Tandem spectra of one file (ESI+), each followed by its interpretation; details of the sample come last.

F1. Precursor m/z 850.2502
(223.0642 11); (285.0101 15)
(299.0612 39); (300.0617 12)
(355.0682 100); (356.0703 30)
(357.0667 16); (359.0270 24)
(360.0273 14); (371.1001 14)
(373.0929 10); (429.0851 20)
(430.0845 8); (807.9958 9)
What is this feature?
Likely siloxane background ion. Estimated probability 0.95. RT = 10.4 min

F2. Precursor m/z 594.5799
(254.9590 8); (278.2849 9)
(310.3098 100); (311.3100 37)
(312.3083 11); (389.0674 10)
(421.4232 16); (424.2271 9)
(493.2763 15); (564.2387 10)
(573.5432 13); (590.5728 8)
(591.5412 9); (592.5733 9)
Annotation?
Tentative composition C38H76NO3+. This scan alone may not settle the call. RT = 10.6 min

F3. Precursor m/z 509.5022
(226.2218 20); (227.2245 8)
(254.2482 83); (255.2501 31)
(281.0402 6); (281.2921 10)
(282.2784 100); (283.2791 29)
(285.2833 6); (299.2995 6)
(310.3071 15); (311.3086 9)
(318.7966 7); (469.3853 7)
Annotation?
[M+H]+ of C32H64N2O2; a weak lead is N-[2-(tetradecanoylamino)ethyl]hexadecanamide, CCCCCCCCCCCCCCCC(=O)NCCNC(=O)CCCCCCCCCCCCC or something close to it. This scan alone may not settle the call. Estimated probability 0.66. RT = 10.6 min.
Fragment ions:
m/z 254.2482 C16H32NO+
m/z 282.2784 C18H36NO+
Ranked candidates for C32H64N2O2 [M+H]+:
N-[2-(tetradecanoylamino)ethyl]hexadecanamide, CCCCCCCCCCCCCCCC(=O)NCCNC(=O)CCCCCCCCCCCCC, p=66%
other, p=34%

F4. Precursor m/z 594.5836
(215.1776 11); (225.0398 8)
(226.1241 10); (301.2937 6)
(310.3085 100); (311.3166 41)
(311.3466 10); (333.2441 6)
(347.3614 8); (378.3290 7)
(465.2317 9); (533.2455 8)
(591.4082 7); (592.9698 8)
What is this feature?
The ion is C38H76NO3+. This scan alone may not settle the call. RT = 10.6 min

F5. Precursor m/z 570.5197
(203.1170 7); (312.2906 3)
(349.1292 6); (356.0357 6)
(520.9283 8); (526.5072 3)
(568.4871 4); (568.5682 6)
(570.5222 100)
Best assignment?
Tentative composition C36H69NNaO2+. This ion alone may not settle the call. RT = 10.7 min

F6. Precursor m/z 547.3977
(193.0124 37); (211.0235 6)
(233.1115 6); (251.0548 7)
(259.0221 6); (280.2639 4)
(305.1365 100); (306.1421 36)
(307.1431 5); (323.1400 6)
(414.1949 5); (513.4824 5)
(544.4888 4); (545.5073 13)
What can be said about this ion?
The ion is C33H55O6+. This scan alone may not settle the call. RT = 10.8 min

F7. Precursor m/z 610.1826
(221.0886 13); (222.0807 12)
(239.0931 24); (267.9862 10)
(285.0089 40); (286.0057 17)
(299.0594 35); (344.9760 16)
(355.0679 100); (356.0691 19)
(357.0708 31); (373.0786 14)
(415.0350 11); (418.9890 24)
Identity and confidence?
Likely siloxane background ion. This scan alone may not settle the call. Estimated probability 0.93. RT = 11.2 min

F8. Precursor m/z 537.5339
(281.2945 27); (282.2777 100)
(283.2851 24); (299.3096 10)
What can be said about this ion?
[M+H]+ of C34H68N2O2; a weak lead is N-[2-(hexadecanoylamino)ethyl]hexadecanamide, CCCCCCCCCCCCCCCC(=O)NCCNC(=O)CCCCCCCCCCCCCCC or something close to it. This scan alone may not settle the call. Estimated probability 0.70. RT = 11.3 min.
Fragment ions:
m/z 281.2945 C18H37N2+
m/z 282.2777 C18H36NO+
Ranked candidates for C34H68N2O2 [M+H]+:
N-[2-(hexadecanoylamino)ethyl]hexadecanamide, CCCCCCCCCCCCCCCC(=O)NCCNC(=O)CCCCCCCCCCCCCCC, p=70%
other, p=30%

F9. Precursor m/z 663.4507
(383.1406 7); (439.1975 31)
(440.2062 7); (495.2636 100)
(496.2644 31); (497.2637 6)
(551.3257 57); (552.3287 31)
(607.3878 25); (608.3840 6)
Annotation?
Likely Tris(2,4-di-tert-butylphenyl)phosphate, CC(C)(C)c1ccc(OP(=O)(Oc2ccc(C(C)(C)C)cc2C(C)(C)C)Oc2ccc(C(C)(C)C)cc2C(C)(C)C)c(C(C)(C)C)c1 (C42H63O4P, [M+H]+). Estimated probability 0.83. RT = 11.4 min.
Fragment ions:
m/z 383.1406 C22H24O4P+
m/z 495.2636 C30H40O4P+
m/z 551.3257 C34H48O4P+
m/z 607.3878 C38H56O4P+ (loss of C4H8)
Ranked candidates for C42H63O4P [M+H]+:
Tris(2,4-di-tert-butylphenyl)phosphate, CC(C)(C)c1ccc(OP(=O)(Oc2ccc(C(C)(C)C)cc2C(C)(C)C)Oc2ccc(C(C)(C)C)cc2C(C)(C)C)c(C(C)(C)C)c1, p=83%
other, p=17%

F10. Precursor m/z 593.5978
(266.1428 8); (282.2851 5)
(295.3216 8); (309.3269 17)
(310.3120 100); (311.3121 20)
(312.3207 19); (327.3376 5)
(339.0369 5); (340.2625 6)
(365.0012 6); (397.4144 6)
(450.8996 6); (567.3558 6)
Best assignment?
The ion is C38H77N2O2+. This scan alone may not settle the call. RT = 11.6 min

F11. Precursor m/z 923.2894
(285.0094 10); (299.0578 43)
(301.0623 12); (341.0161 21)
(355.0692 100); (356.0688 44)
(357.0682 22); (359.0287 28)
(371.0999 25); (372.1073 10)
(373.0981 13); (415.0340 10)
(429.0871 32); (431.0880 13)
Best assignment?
Likely siloxane background ion. Estimated probability 0.95. RT = 11.7 min

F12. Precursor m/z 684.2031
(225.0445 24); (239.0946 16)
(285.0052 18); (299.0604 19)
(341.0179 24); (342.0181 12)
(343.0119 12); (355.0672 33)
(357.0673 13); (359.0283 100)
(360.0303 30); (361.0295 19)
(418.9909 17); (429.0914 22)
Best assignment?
Likely siloxane background ion. Estimated probability 0.95. RT = 11.8 min

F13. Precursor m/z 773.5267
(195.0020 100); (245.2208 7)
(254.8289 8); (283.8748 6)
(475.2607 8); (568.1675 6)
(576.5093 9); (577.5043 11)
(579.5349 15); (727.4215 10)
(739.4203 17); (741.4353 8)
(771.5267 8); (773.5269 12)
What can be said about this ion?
Ion C40H79NaO10P+, likely [M+Na]+ of C40H79O10P; structure open. This scan alone may not settle the call. Estimated probability 0.70. RT = 12.1 min.
Fragment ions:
m/z 195.0020 C3H9NaO6P+
m/z 577.5043 C33H69O7+
m/z 579.5349 C37H71O4+
m/z 773.5269 C40H79NaO10P+ precursor

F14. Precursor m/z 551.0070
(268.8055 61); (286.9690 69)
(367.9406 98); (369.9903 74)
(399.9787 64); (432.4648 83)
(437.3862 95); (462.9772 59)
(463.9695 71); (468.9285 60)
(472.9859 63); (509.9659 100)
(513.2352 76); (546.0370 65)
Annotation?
Likely inorganic or metal-containing ion. Estimated probability 0.65. RT = 12.2 min

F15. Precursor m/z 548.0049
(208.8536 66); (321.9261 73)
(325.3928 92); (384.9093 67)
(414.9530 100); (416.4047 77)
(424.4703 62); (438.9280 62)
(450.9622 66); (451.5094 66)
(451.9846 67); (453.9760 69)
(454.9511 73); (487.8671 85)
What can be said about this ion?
Likely inorganic or metal-containing ion. Estimated probability 0.65. RT = 12.5 min

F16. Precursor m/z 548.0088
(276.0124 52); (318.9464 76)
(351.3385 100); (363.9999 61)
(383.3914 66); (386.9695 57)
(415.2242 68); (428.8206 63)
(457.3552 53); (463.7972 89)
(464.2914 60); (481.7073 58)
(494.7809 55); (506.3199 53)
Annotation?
Likely inorganic or metal-containing ion. Estimated probability 0.65. RT = 12.5 min

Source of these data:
Acquired on: maXis
Method: C18 reversed phase, ESI, maXis Q-TOF
Run type: standard
Study: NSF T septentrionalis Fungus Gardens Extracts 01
